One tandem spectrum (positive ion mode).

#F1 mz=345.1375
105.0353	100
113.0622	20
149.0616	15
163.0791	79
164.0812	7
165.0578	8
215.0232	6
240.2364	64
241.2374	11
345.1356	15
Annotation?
Ion formula probably C19H21O6+. This scan alone may not settle the call. Some main peaks are unassigned, so the spectrum may be mixed. tR 5.2 min.

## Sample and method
Organism or sample type: Homo sapiens
Mass spectrometer: maXis
Preparation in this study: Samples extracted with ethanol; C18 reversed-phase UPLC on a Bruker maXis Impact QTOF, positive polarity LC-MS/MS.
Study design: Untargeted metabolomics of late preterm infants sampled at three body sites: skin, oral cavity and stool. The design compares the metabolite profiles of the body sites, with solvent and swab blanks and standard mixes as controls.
Clinical group: healthy late preterm infant
Material: oral cavity swab
Method: C18 RP-UPLC maXis Impact positive mode
Keywords: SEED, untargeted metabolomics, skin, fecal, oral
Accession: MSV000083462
